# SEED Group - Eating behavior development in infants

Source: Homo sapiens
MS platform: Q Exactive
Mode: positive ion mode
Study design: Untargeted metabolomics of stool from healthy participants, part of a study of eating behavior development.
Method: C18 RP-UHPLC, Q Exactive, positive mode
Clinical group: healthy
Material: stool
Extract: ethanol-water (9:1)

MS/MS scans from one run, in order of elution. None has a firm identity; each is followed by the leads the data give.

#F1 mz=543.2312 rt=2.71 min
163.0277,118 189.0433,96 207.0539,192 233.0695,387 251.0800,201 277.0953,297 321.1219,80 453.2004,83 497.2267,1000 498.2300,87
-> Precursor loses CH2O2 to 497.2267. Tentative composition C26H36N2NaO9+. This ion alone may not settle the call.

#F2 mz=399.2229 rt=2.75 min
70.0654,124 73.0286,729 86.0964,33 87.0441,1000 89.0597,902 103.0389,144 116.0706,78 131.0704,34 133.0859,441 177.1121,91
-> Low-mass fragments fit 103.0389 C4H7O3+, 89.0597 C4H9O2+, 87.0441 C4H7O2+, 73.0286 C3H5O2+, 70.0654 C4H8N+. Commonly read as 89.0597 (polyethylene glycol unit), though other structures fit. Formula candidates: C18H31N4O6+ (score 0.33, explains 98%).

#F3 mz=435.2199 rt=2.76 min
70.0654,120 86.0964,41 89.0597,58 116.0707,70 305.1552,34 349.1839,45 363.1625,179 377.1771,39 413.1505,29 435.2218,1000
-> Low-mass fragments fit 116.0707 C5H10NO2+, 89.0597 C4H9O2+, 86.0964 C5H12N+, 70.0654 C4H8N+. Commonly read as 89.0597 (polyethylene glycol unit), 86.0964 (leucine or isoleucine immonium), 70.0654 (proline immonium), though other structures fit.

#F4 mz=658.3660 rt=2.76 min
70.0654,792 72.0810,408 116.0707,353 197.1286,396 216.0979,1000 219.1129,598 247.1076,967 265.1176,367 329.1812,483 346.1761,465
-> Low-mass fragments fit 116.0707 C5H10NO2+, 72.0810 C4H10N+, 70.0654 C4H8N+. Commonly read as 70.0654 (proline immonium), though other structures fit.

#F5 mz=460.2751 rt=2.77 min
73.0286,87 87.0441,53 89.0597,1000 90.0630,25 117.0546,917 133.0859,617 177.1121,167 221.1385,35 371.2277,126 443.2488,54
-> Peaks explained: 177.1121 C8H17O4+, 117.0546 C5H9O3+, 89.0597 C4H9O2+. Likely COC(=O)COCCOCCOCCOCCOCCOCCOCCOCCO (C19H38O11, [M+NH4]+).
Chance of each structure for C19H38O11 [M+NH4]+: COC(=O)COCCOCCOCCOCCOCCOCCOCCOCCO (0.73); O=C(O)CCOCCOCCOCCOCCOCCOCCOCCOCCO (0.05); something else (0.22)

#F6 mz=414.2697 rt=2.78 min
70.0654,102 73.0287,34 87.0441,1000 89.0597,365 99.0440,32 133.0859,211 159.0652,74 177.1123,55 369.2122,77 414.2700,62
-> Likely formula C18H36O9 ([M+NH4]+, ion C18H40NO9+).
Chance of each structure for C18H36O9 [M+NH4]+: C=COCCOCCOCCOCCOCCOCCOCCOCCO (0.34); something else (0.66)

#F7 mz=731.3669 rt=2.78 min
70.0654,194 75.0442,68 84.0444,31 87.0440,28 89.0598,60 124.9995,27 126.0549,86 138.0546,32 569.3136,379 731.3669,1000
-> Precursor loses C6H10O5 to 569.3136. Low-mass fragments fit 138.0546 C7H8NO2+, 126.0549 C6H8NO2+, 89.0598 C4H9O2+, 75.0442 C3H7O2+, 70.0654 C4H8N+. Commonly read as 89.0598 (polyethylene glycol unit), 70.0654 (proline immonium), though other structures fit.

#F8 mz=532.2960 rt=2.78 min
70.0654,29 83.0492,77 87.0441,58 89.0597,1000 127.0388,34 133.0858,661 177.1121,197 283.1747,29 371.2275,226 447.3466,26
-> Likely formula C22H42O13 ([M+NH4]+, ion C22H46NO13+). A better scan would help confirm this.
Chance of each structure for C22H42O13 [M+NH4]+: COC(=O)CCOCCOCCOCCOCCOCCOCCOCCOCCOCC(=O)O (0.24); O=CCOCCOCCOCCOCCOCCOCCOCCOCCOCCOCC(=O)O (0.13); CC(=O)OCCOCCOCCOCCOCCOCCOCCOCCOCCOCC(=O)O (0.08); something else (0.55)

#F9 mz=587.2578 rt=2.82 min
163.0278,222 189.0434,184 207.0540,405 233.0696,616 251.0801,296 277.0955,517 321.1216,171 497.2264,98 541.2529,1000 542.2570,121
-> Precursor loses CH2O2 to 541.2529.

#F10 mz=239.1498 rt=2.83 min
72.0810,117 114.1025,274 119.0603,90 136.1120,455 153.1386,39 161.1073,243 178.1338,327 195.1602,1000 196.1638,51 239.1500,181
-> Precursor loses CO2 to 195.1602. Assigned ions: 195.1602 C10H19N4+, 178.1338 C10H16N3+, 136.1120 C9H14N+, 114.1025 C5H12N3+. Likely formula C11H18N4O2 ([M+H]+, ion C11H19N4O2+).

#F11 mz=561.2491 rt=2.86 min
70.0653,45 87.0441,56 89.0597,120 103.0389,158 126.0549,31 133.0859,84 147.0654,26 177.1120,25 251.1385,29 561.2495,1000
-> Low-mass fragments fit 126.0549 C6H8NO2+, 103.0389 C4H7O3+, 89.0597 C4H9O2+, 87.0441 C4H7O2+, 70.0653 C4H8N+. Commonly read as 89.0597 (polyethylene glycol unit), 70.0653 (proline immonium), though other structures fit. Formula candidates: C21H41N2O15+ (score 0.57, explains 93%).

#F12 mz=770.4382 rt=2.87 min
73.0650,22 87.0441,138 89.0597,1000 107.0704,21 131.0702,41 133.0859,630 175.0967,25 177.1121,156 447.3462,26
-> Low-mass fragments fit 89.0597 C4H9O2+, 87.0441 C4H7O2+. Commonly read as 89.0597 (polyethylene glycol unit), though other structures fit.

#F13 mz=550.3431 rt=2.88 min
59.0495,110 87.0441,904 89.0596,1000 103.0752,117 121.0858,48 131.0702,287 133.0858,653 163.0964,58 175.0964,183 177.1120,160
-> Assigned ions: 131.0702 C6H11O3+, 89.0596 C4H9O2+, 87.0441 C4H7O2+. Likely formula C23H48O13 ([M+NH4]+, ion C23H52NO13+).

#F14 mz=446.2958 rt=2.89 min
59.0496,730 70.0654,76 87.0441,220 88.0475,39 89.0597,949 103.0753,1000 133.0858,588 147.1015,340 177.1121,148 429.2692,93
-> Main product ions: 147.1015 C7H15O3+, 103.0753 C5H11O2+, 89.0597 C4H9O2+, 59.0496 C3H7O+. Likely nonaethylene glycol monomethyl ether, COCCOCCOCCOCCOCCOCCOCCOCCOCCO (C19H40O10, [M+NH4]+).
Chance of each structure for C19H40O10 [M+NH4]+: nonaethylene glycol monomethyl ether, COCCOCCOCCOCCOCCOCCOCCOCCOCCO (0.74); something else (0.26)

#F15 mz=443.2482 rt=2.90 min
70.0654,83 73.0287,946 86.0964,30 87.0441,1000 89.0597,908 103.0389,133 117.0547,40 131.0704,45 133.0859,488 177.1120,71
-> Tentative composition C19H39O11+. This ion alone may not settle the call.
